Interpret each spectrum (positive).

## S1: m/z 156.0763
56.048  3 | 67.042  3 | 83.060  5 C4H7N2+ (piece *Cc1c[nH]cn1) | 85.076  6 C4H9N2+ | 110.071  100 C5H8N3+ histidine immonium
111.074  3 | 112.053  17 | 156.076  23 C6H10N3O2+ precursor
ID: [M+H]+ of C6H9N3O2, probably histidine, NC(Cc1c[nH]cn1)C(=O)O. Likely class: Carboxylic acids and derivatives. Retention 1.4 min.
Candidates for C6H9N3O2 [M+H]+, with the chance of each: histidine, NC(Cc1c[nH]cn1)C(=O)O, p=88%; none of these, p=12%

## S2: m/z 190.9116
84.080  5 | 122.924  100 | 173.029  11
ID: Likely salt cluster ion: C2H2O4NaK2+. Retention 1.5 min.

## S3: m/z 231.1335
72.043  7 C3H6NO+ | 114.091  100 C6H12NO+ | 117.933  10 | 131.116  15 | 154.089  5
171.111  24 C8H15N2O2+ | 189.123  21 C8H17N2O3+ | 213.124  79
ID: Best ion formula, uncertain: C10H19N2O4+. A better scan would help confirm this. Retention 2.2 min.

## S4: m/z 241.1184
57.069  15 C4H9+ | 70.065  84 C4H8N+ | 81.968  10 | 98.059  10 C5H8NO+ | 142.007  11
151.086  21 C8H11N2O+ | 157.042  5 | 167.080  13 C8H11N2O2+ | 167.116  22 | 179.082  26 C9H11N2O2+
195.114  100
ID: Best ion formula, uncertain: C11H17N2O4+. Likely class: Carboxylic acids and derivatives. Retention 2.8 min.

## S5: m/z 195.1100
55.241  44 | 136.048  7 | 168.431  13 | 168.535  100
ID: Best ion formula, uncertain: C8H16N2NaO2+. Another ion of the same compound would help confirm this. Retention 3.4 min.

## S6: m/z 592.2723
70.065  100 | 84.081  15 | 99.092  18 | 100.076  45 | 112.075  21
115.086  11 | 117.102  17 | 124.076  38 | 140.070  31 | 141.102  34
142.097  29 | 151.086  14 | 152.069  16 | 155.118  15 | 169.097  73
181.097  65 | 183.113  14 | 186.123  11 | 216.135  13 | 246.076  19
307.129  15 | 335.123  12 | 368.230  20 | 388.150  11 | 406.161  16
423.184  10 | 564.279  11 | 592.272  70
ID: By mass alone: 169.097 C8H13N2O2+, 155.118 C8H15N2O+, 151.086 C8H11N2O+, 142.097 C6H12N3O+, 141.102 C7H13N2O+, 124.076 C7H10NO+, 117.102 C5H13N2O+, 115.086 C5H11N2O+, 112.075 C6H10NO+, 100.076 C5H10NO+, 70.065 C4H8N+. Often a marker: 70.065 (proline immonium); isomers are possible. No formula scored well. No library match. Retention 3.4 min.

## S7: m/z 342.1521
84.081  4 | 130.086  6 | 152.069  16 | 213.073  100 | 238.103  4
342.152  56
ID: By mass alone: 130.086 C6H12NO2+. Formula candidates: C20H24NO2S+ (56% of fragment height). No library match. Retention 3.5 min.

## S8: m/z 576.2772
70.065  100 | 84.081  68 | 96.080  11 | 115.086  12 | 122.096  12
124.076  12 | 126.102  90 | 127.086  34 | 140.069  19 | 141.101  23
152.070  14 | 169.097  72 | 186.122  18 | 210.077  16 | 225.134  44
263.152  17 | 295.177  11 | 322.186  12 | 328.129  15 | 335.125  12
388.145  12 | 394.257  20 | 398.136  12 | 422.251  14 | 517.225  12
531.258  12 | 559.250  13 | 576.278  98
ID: Losses from the precursor: NH3 to 559.250. By mass alone: 169.097 C8H13N2O2+, 152.070 C8H10NO2+, 127.086 C6H11N2O+, 126.102 C6H12N3+, 124.076 C7H10NO+, 122.096 C8H12N+, 115.086 C5H11N2O+, 96.080 C6H10N+, 84.081 C5H10N+, 70.065 C4H8N+. Often a marker: 84.081 (lysine or pipecolate immonium), 70.065 (proline immonium); isomers are possible. Formula candidates: C26H38N7O8+ (97% of fragment height). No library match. Retention 3.5 min.

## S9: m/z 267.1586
45.033  8 C2H5O+ | 81.070  68 C6H9+ | 93.070  11 C7H9+ | 95.086  19 C7H11+ | 105.069  17 C8H9+
107.085  29 C8H11+ | 121.064  7 C8H9O+ | 123.080  39 C8H11O+ | 125.059  24 C7H9O2+ | 133.074  8
135.079  8 C9H11O+ | 143.070  15 C7H11O3+ | 143.085  17 C11H11+ | 147.081  11 C10H11O+ | 151.075  33 C9H11O2+
153.089  9 | 169.100  8 C13H13+ | 171.079  7 | 175.147  7 C13H19+ | 177.170  8
185.132  22 C14H17+ | 203.142  18 C14H19O+ | 213.127  15 C15H17O+ | 221.153  11 C14H21O2+ | 231.138  60 C15H19O2+
249.149  100 | 263.136  7 | 267.159  51 C15H23O4+ precursor
ID: Ion formula C15H23O4+; adduct and structure open. Retention 3.6 min.

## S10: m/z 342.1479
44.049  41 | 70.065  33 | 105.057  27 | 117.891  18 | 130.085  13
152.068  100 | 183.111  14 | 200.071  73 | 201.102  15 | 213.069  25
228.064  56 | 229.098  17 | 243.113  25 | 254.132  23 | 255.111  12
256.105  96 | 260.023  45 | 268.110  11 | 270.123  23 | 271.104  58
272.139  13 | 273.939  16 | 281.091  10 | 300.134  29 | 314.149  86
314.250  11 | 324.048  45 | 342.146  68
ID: By mass alone: 70.065 C4H8N+, 44.049 C2H6N+. Often a marker: 70.065 (proline immonium); isomers are possible. No formula scored well. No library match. Retention 3.7 min.

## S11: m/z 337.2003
43.017  23 C2H3O+ | 55.053  16 | 57.033  13 C3H5O+ | 81.069  14 C6H9+ | 87.044  16 C4H7O2+
105.069  92 C8H9+ | 117.070  17 C9H9+ | 119.086  17 C9H11+ | 128.062  17 C10H8+• | 131.085  76 C10H11+
141.068  52 | 142.076  28 | 143.086  100 C11H11+ | 145.102  49 | 156.092  86 C12H12+•
157.100  36 C12H13+ | 159.116  23 C12H15+ | 165.069  46 C13H9+ | 166.077  15 C13H10+• | 167.084  14 C13H11+
168.093  30 C13H12+• | 169.101  27 C13H13+ | 171.118  19 | 181.102  42 | 182.109  37 C14H14+•
193.102  25 | 197.132  53 | 223.149  17
ID: Best ion formula, uncertain: C19H29O5+. Retention 3.8 min.

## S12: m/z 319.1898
69.033  12 C4H5O+ | 105.069  12 C8H9+ | 107.048  10 | 107.084  11 | 120.080  8
131.086  18 | 144.088  13 | 145.102  10 C11H13+ | 155.053  7 | 155.083  27
157.102  12 | 169.102  12 | 171.116  95 C13H15+ | 173.133  72 | 174.132  13
181.100  10 | 183.117  16 C14H15+ | 191.143  10 C13H19O+ | 195.115  23 | 197.133  59 C15H17+
211.113  7 | 213.166  21 | 221.131  17 | 223.148  100 C17H19+ | 241.124  20
241.158  14 C17H21O+ | 265.159  22 | 283.169  17 C19H23O2+
ID: C19H27O4+; most likely C19H26O4 as [M+H]+. No structure assigned. Retention 3.8 min.
Candidates for C19H26O4 [M+H]+, with the chance of each: C=C1C=C2C=CC(C)C(CCC3CC(O)CC(=O)O3)C2C(O)C1 (in silico), p=5%; CC1=CC2=CC(=O)C(C)C(CCC3CC(O)CC(=O)O3)C2CC1, p=5%; none of these, p=90%

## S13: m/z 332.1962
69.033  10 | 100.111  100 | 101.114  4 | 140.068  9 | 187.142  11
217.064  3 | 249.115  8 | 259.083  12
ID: By mass alone: 100.111 C6H14N+. Formula candidates: C18H26N3O3+ (43% of fragment height). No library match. Retention 4.3 min.

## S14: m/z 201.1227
43.017  11 C2H3O+ | 55.054  58 C4H7+ | 56.049  6 C3H6N+ | 70.064  3 | 71.073  27
86.096  100 C5H12N+
ID: Best ion formula, uncertain: C9H17N2O3+. Retention 4.7 min.

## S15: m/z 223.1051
68.012  16 C3H2NO+ | 86.098  14 | 120.051  12 | 120.065  3 | 163.085  9 C7H12N2NaO+
177.100  41 C8H14N2NaO+ | 178.084  100 C8H13NNaO2+ | 182.082  5 | 205.082  4 | 215.144  7
223.105  63 C9H16N2NaO3+ precursor
ID: Best ion formula, uncertain: C9H16N2NaO3+. Retention 4.7 min.

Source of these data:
Species: Aspergillus section Flavi
Instrument: Agilent Quadrupole Time-of-Flight LC/MS
Medium: Czapek yeast agar (CYA)
Time: 7 days
Extract: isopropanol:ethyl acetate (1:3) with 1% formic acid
Material: agar culture plugs
Dataset: Chemodiversity in Aspergillus section Flavi
